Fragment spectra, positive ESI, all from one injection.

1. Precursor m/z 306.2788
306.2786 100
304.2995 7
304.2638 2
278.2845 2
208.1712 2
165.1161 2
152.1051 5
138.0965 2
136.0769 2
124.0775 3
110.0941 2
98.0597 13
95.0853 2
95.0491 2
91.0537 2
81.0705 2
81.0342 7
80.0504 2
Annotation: Best ion formula, uncertain: C20H36NO+. Retention 9.0 min.
Fragment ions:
  m/z 81.0342 C5H5O+
  m/z 81.0705 C6H9+
  m/z 91.0537 C7H7+
  m/z 95.0491 C6H7O+
  m/z 95.0853 C7H11+
  m/z 98.0597 C5H8NO+
  m/z 278.2845 C19H36N+
  m/z 306.2786 C20H36NO+ (precursor)

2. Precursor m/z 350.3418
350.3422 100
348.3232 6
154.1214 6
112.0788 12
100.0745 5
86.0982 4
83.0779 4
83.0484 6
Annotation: Best ion formula, uncertain: C23H44NO+. Retention 9.9 min.

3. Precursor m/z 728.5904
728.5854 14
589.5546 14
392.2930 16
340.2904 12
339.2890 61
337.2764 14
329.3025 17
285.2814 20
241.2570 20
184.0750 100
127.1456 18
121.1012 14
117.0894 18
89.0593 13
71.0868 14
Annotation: Fragments with one fitting formula: 121.1012 C9H13+, 89.0593 C4H9O2+. Formula: undetermined. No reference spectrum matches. Retention 9.5 min.

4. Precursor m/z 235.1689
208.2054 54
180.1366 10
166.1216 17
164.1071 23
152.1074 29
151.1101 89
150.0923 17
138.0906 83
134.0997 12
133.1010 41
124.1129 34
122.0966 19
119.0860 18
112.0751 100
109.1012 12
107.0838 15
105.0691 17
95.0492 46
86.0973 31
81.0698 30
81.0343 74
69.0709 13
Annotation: Fragments with one fitting formula: 164.1071 C10H14NO+, 133.1010 C10H13+, 119.0860 C9H11+, 109.1012 C8H13+, 105.0691 C8H9+, 95.0492 C6H7O+, 81.0698 C6H9+. Formula: undetermined. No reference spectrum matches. Retention 7.1 min.

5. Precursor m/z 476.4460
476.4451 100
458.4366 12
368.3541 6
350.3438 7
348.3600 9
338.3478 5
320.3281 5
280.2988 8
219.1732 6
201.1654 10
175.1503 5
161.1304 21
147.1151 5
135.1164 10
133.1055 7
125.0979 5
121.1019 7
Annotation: Best ion formula, uncertain: C31H58NO2+. Retention 9.9 min.

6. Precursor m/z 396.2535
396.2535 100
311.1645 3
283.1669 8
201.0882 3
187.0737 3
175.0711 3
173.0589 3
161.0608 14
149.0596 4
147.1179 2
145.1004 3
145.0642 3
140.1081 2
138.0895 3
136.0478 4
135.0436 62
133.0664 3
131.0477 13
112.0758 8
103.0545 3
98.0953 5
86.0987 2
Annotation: Fragments with one fitting formula: 112.0758 C6H10NO+, 98.0953 C6H12N+. Formula: undetermined. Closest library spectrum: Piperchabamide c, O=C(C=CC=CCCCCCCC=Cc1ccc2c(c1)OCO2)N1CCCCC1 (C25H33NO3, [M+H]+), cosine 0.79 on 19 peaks; too weak to name it. Retention 8.3 min.

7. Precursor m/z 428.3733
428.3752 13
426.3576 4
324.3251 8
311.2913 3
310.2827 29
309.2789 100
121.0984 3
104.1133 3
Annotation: Tentatively CCCCCCCCC=CCCCCCCCC(=O)OCC[N+](C)(CCO)CCO or a related isomer (C25H50NO4, [M]+). Retention 7.6 min.
Fragment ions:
  m/z 309.2789 C20H37O2+
  m/z 324.3251 C21H42NO+
  m/z 428.3752 C25H50NO4+ (precursor)
Ranked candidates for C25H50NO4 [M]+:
  CCCCCCCCC=CCCCCCCCC(=O)OCC[N+](C)(CCO)CCO 0.59
  something else 0.41

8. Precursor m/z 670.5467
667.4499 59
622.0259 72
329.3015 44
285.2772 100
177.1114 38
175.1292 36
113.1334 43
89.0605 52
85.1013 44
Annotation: Best ion formula, uncertain: C35H76NO10+. Retention 9.3 min.

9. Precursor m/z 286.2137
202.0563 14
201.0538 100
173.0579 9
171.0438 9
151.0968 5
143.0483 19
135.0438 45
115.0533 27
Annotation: Ion formula C17H29NNaO+; adduct and structure open. Another ion of the same compound would help confirm this. Much of the strong signal is not assigned to this ion. Retention 7.9 min.

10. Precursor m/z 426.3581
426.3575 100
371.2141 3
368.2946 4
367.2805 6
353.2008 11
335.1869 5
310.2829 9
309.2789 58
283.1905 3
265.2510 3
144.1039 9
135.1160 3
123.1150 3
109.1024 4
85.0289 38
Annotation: Ion formula C25H48NO4+; adduct and structure open. Class: Fatty Acyls. A better scan would help confirm this. Retention 7.5 min.
Fragment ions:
  m/z 85.0289 C4H5O2+
  m/z 135.1160 C10H15+
  m/z 265.2510 C18H33O+
  m/z 283.1905 C16H27O4+
  m/z 309.2789 C20H37O2+
  m/z 426.3575 C25H48NO4+ (precursor)

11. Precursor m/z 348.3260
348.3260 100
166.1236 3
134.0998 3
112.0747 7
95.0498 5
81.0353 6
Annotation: Best ion formula, uncertain: C23H42NO+. Retention 9.9 min.

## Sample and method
Source given for the study: food metagenome
Instrument: maXis
Material: food
Method: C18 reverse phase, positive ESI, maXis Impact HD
Extract: ethanol-water
Title: GFOP - Food - Plate1-26;28
